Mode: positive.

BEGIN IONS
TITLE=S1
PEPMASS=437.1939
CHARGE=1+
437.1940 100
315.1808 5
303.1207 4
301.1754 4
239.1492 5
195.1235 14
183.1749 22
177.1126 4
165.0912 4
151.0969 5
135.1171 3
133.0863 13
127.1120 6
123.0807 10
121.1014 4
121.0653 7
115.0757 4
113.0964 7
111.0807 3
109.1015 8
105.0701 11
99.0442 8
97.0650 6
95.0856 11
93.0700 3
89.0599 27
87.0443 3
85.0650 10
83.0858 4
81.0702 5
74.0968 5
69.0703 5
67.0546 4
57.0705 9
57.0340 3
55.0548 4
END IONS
Best ion formula, uncertain: C24H30NaO6+. A better scan would help confirm this. Elutes at 4.8 min.
Chance of each structure for C24H30O6 [M+Na]+: Eplerenone, COC(=O)C1CC2=CC(=O)CCC2(C)C23OC2CC2(C)C(CCC24CCC(=O)O4)C13 (22%); none of these (78%)

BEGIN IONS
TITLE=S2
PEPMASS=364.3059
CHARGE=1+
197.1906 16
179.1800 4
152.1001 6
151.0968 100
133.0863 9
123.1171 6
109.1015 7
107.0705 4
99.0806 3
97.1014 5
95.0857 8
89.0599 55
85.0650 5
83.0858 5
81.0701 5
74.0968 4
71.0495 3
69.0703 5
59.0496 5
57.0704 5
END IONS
Main product ions: 197.1906 C13H25O+, 151.0968 C6H15O4+, 95.0857 C7H11+. Likely formula C19H38O5 ([M+NH4]+, ion C19H42NO5+). Elutes at 4.8 min.

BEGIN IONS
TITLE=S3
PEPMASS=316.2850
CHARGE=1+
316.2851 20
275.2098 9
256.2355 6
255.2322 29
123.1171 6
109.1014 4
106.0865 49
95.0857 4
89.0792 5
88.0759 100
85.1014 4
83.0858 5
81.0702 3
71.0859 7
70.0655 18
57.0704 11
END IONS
Peaks explained: 106.0865 C4H12NO2+, 88.0759 C4H10NO+. [M+H]+ of C18H37NO3; a weak lead is N,N-bis(2-hydroxyethyl)tetradecanamide, CCCCCCCCCCCCCC(=O)N(CCO)CCO or something close to it. Likely class: Fatty Acyls. Elutes at 4.9 min.
Chance of each structure for C18H37NO3 [M+H]+: N,N-bis(2-hydroxyethyl)tetradecanamide, CCCCCCCCCCCCCC(=O)N(CCO)CCO (59%); 2-(2-hydroxyethylamino)ethyl tetradecanoate, CCCCCCCCCCCCCC(=O)OCCNCCO (9%); none of these (32%)

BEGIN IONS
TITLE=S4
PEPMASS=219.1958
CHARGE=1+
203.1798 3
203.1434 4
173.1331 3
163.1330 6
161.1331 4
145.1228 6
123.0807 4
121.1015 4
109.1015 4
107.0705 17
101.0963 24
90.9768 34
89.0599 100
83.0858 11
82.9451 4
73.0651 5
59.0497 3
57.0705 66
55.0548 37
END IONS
Assigned ions: 57.0705 C4H9+, 55.0548 C4H7+. [M+H]+ of C12H26O3; best candidate, uncertain: 1-[2-(2-butoxyethoxy)ethoxy]butane, CCCCOCCOCCOCCCC. Likely class: Organooxygen compounds. Elutes at 4.9 min.
Chance of each structure for C12H26O3 [M+H]+: 1-[2-(2-butoxyethoxy)ethoxy]butane, CCCCOCCOCCOCCCC (69%); none of these (31%)

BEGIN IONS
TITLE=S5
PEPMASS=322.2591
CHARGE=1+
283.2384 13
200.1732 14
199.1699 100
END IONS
The ion is C16H36NO5+. Much of the strong signal is not assigned to this ion. Elutes at 4.8 min.

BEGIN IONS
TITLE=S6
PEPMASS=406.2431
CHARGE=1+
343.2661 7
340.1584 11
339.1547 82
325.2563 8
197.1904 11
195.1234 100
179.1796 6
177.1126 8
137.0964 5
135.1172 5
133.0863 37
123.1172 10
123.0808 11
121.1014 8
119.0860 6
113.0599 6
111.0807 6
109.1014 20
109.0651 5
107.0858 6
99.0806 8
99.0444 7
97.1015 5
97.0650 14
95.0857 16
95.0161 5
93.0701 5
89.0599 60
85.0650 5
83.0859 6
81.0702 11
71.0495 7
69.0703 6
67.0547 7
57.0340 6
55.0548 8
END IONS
Best ion formula, uncertain: C19H36NO8+. A better scan would help confirm this. Elutes at 4.7 min.

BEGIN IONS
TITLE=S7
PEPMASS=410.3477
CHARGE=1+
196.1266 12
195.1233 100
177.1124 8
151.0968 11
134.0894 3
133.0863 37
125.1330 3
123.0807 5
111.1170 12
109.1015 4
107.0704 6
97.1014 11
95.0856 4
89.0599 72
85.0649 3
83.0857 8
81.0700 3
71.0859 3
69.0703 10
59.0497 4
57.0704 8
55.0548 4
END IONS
Main product ions: 195.1233 C8H19O5+, 151.0968 C6H15O4+, 111.1170 C8H15+, 97.1014 C7H13+. Likely formula C21H44O6 ([M+NH4]+, ion C21H48NO6+). Elutes at 4.8 min.

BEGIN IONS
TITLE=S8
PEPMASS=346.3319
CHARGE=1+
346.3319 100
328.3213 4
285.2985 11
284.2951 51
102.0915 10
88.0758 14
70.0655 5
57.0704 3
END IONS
Assigned ions: 284.2951 C18H38NO+, 88.0758 C4H10NO+. [M+H]+ of C20H43NO3; a weak lead is 2-[2-(2-hydroxyethoxy)ethyl-tetradecylamino]ethanol, CCCCCCCCCCCCCCN(CCO)CCOCCO or something close to it. Elutes at 4.7 min.
Chance of each structure for C20H43NO3 [M+H]+: 2-[2-(2-hydroxyethoxy)ethyl-tetradecylamino]ethanol, CCCCCCCCCCCCCCN(CCO)CCOCCO (54%); none of these (46%)

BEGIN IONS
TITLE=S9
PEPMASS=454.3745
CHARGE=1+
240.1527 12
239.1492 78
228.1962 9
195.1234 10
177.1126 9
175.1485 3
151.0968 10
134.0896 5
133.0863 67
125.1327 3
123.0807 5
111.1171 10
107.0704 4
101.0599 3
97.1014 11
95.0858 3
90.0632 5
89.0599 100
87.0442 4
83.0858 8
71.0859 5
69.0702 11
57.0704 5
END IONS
Peaks explained: 239.1492 C10H23O6+, 133.0863 C6H13O3+, 89.0599 C4H9O2+. [M+NH4]+ of C23H48O7; a weak lead is CCCCCCCCCCCOCCOCCOCCOCCOCCOCCO or something close to it. Elutes at 4.8 min.

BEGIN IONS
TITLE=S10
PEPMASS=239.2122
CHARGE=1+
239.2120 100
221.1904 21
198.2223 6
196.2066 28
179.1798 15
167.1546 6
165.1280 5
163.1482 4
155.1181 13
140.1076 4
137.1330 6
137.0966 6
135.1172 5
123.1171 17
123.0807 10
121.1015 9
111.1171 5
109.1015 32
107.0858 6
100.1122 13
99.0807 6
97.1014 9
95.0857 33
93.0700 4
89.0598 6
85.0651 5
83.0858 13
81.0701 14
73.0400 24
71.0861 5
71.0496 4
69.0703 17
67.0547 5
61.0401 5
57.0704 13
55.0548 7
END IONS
Neutral losses: HNCO to 196.2066. Formula candidates: C14H27N2O+, score 0.65. Under C14H27N2O+: main product ions: 196.2066 C13H26N+, 109.1015 C8H13+, 95.0857 C7H11+. Elutes at 4.9 min.

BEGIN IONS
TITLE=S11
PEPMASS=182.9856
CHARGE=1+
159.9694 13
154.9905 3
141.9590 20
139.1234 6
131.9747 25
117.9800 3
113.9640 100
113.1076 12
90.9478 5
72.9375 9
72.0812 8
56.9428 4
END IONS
Likely inorganic or metal-containing ion. Elutes at 4.9 min.

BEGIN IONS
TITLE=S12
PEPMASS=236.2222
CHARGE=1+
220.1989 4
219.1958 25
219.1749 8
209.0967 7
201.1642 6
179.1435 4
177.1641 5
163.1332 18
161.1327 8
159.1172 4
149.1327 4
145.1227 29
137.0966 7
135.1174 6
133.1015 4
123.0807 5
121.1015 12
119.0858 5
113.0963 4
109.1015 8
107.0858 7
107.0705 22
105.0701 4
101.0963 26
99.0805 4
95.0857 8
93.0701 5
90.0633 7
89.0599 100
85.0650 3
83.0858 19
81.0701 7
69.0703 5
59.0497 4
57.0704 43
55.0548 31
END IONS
Neutral losses: NH3 to 219.1958. Fragments: 219.1958 C12H27O3+, 107.0705 C4H11O3+, 101.0963 C6H13O+, 83.0858 C6H11+, 57.0704 C4H9+, 55.0548 C4H7+. Likely 1-[2-(2-butoxyethoxy)ethoxy]butane, CCCCOCCOCCOCCCC (C12H26O3, [M+NH4]+). Likely class: Organooxygen compounds. Elutes at 4.8 min.
Chance of each structure for C12H26O3 [M+NH4]+: 1-[2-(2-butoxyethoxy)ethoxy]butane, CCCCOCCOCCOCCCC (74%); none of these (26%)

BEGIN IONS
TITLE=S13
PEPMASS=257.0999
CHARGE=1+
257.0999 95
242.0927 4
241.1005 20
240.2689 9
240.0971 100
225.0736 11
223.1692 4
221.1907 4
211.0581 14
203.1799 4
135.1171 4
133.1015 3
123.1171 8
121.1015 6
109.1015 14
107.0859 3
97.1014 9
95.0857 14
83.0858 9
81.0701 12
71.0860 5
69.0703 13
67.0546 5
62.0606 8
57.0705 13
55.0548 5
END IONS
Neutral losses: CH4O to 225.0736, C2H6O to 211.0581. Formula candidates: C16H17OS+, score 0.52; C10H18NaO6+, score 0.13. Under C16H17OS+: peaks explained: 211.0581 C14H11S+, 109.1015 C8H13+, 95.0857 C7H11+, 69.0703 C5H9+. Elutes at 4.8 min.

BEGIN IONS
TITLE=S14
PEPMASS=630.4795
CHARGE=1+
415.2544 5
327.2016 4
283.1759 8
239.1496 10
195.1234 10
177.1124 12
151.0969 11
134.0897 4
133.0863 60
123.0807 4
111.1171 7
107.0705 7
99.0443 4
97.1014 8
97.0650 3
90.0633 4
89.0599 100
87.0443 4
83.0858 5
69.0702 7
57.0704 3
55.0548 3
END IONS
Fragments: 133.0863 C6H13O3+, 89.0599 C4H9O2+. Likely formula C31H64O11 ([M+NH4]+, ion C31H68NO11+). Elutes at 4.9 min.
Chance of each structure for C31H64O11 [M+NH4]+: CCCCCCCCCCCOCCOCCOCCOCCOCCOCCOCCOCCOCCOCCO (35%); CCCCCC(CCCCC)OCCOCCOCCOCCOCCOCCOCCOCCOCCOCCO (7%); none of these (58%)

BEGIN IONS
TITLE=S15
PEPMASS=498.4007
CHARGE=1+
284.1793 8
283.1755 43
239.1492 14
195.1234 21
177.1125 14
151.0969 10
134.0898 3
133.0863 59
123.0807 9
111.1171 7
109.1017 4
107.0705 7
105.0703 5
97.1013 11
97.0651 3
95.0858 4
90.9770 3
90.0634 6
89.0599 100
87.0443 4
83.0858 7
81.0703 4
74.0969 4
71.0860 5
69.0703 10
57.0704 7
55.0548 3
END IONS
Peaks explained: 283.1755 C12H27O7+, 195.1234 C8H19O5+, 133.0863 C6H13O3+, 89.0599 C4H9O2+. Best ion formula, uncertain: C25H56NO8+. Elutes at 4.8 min.
Chance of each structure for C25H52O8 [M+NH4]+: OCCCCCCCCCCCCCOCCOCCOCCOCCOCCOCCO (in silico) (9%); CCCCCCCCCCCC(O)COCCOCCOCCOCCOCCOCCO (in silico) (3%); none of these (88%)

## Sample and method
MS platform: Q Exactive
Study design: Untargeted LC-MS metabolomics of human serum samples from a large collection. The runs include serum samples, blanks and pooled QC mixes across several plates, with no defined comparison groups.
Run type: blank
Study: U19 T1000 Serum Untargeted Metabolomics
Repository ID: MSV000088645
